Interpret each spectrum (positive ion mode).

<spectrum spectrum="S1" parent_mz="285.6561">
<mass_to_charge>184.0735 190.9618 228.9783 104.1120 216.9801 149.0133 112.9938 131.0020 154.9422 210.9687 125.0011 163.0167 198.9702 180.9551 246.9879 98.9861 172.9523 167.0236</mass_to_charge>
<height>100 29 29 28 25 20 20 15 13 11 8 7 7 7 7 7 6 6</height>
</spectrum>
Likely inorganic or metal-containing ion. This scan alone may not settle the call. (p = 0.77). Elutes at 394 s.

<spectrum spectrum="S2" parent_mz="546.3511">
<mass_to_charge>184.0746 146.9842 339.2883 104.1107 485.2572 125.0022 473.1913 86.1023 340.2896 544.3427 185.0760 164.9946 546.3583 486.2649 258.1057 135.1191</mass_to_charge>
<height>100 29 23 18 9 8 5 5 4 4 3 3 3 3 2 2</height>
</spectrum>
Tentatively the lipid LPC 20:3 (C28H52NO7P, [M+H]+). (p = 0.70). Elutes at 398 s.
Peak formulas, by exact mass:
- 146.9842: C4H4O4P+
- 184.0746: C5H15NO4P+
- 339.2883: C21H39O3+
- 546.3583: precursor

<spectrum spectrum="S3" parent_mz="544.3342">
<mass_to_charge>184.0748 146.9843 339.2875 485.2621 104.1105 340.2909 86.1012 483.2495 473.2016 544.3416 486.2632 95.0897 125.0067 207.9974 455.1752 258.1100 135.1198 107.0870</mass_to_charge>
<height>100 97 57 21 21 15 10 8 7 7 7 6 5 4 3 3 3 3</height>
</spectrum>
The ion is C26H52NNaO7P+. Class: Glycerophospholipids. This scan alone may not settle the call. (p = 0.94). Elutes at 399 s.
Peak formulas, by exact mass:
- 146.9843: C4H4O4P+
- 339.2875: C19H40NaO3+
- 485.2621: C23H43NaO7P+ (loss of C3H9N)
- 544.3416: precursor

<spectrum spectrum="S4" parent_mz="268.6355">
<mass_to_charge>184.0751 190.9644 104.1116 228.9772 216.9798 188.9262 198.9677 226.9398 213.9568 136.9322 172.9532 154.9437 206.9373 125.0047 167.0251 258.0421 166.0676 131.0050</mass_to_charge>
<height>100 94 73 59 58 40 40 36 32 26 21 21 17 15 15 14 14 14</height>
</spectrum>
Likely inorganic or metal-containing ion. (p = 0.80). Elutes at 402 s.

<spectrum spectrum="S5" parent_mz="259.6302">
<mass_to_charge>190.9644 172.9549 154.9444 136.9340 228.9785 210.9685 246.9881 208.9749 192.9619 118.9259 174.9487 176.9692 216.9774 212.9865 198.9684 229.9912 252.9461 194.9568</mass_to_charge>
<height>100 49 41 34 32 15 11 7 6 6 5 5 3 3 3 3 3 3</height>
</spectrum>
Likely inorganic or metal-containing ion. (p = 0.80). Elutes at 402 s.

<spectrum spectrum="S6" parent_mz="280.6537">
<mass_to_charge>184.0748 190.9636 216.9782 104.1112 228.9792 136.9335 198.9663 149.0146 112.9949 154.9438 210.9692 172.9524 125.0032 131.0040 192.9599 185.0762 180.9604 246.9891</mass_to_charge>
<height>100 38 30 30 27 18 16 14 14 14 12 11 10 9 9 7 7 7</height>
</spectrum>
Likely inorganic or metal-containing ion. This scan alone may not settle the call. (p = 0.78). Elutes at 404 s.

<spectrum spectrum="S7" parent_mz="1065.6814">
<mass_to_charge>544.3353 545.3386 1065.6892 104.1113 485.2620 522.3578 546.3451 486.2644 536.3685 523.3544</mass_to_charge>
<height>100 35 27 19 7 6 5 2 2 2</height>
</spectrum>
The ion is C52H104N2NaO14P2+. Some main peaks are unassigned, so the spectrum may be mixed. Elutes at 405 s.

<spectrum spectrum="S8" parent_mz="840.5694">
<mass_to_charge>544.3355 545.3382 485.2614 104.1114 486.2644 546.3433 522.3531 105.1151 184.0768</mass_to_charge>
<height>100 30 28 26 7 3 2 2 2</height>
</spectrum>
Tentatively the lipid PC 36:2;O2 (C44H84NO10P, [M+Na]+). Another ion of the same compound would help confirm this. (p = 0.61). Elutes at 407 s.
Peak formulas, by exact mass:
- 544.3355: C26H52NNaO7P+

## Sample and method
Species: Mus musculus
MS platform: maXis 4G
Sample: material: duodenum; extract: methanol-water (7:3); treatment: PLT bile acid gavage
Project: Bile acids gavage experiment
Keywords: bile acids, mice
